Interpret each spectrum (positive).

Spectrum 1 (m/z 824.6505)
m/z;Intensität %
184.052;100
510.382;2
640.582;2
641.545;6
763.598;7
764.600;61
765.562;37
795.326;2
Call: C48H91NO7P+; most likely C48H90NO7P as [M+H]+. No structure assigned. A better scan would help confirm this. RT 22.5 min.
Assigned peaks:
m/z 763.598 C46H84O6P+ loss of C2H7NO

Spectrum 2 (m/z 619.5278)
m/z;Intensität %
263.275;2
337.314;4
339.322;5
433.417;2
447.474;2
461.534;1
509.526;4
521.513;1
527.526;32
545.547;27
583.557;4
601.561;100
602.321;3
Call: Reads as inorganic or metal-containing ion. RT 22.4 min.

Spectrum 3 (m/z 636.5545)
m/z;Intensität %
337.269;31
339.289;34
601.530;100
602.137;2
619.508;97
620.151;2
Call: Composition C39H74NO5+; not identified further. Some main peaks are unassigned, so the spectrum may be mixed. RT 22.3 min.

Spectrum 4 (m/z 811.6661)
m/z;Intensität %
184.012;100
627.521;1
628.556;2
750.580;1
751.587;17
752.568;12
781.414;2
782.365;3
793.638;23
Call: Tentative composition C47H92N2O6P+. A better scan would help confirm this. RT 22.4 min.

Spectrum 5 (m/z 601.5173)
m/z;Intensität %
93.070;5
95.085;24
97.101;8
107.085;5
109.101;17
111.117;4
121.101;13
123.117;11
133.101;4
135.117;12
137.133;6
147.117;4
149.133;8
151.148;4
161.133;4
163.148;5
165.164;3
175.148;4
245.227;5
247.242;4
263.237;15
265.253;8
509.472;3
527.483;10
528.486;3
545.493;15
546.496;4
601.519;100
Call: Tentative composition C39H69O4+. RT 22.3 min.
Assigned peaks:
m/z 601.519 C39H69O4+ (precursor)
m/z 545.493 C36H65O3+ loss of C3H4O
m/z 527.483 C36H63O2+ loss of C3H6O2
m/z 509.472 C36H61O+ loss of C3H8O3
m/z 265.253 C18H33O+
m/z 263.237 C18H31O+
m/z 247.242 C18H31+
m/z 245.227 C18H29+
m/z 175.148 C13H19+
m/z 165.164 C12H21+
m/z 163.148 C12H19+
m/z 161.133 C12H17+
m/z 151.148 C11H19+
m/z 149.133 C11H17+
m/z 147.117 C11H15+
m/z 137.133 C10H17+
m/z 135.117 C10H15+
m/z 133.101 C10H13+
m/z 123.117 C9H15+
m/z 121.101 C9H13+
m/z 111.117 C8H15+
m/z 109.101 C8H13+
m/z 107.085 C8H11+
m/z 97.101 C7H13+
m/z 95.085 C7H11+
m/z 93.070 C7H9+

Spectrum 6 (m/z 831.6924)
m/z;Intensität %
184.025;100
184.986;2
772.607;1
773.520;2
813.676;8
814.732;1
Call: C47H96N2O7P+; most likely C47H95N2O7P as [M+H]+. No structure assigned. A better scan would help confirm this. RT 22.4 min.

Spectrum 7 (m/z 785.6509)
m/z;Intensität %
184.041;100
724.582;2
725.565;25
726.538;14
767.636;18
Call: Tentative composition C45H90N2O6P+. A better scan would help confirm this. RT 22.4 min.

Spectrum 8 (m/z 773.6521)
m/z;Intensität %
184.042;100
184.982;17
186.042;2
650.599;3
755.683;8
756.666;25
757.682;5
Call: Tentative composition C44H90N2O6P+. A better scan would help confirm this. RT 22.5 min.

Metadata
Species: Homo sapiens
Study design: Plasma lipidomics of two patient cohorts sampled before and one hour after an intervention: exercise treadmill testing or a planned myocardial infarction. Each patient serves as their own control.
Extract: modified Folch chloroform/methanol
Material: plasma
Method: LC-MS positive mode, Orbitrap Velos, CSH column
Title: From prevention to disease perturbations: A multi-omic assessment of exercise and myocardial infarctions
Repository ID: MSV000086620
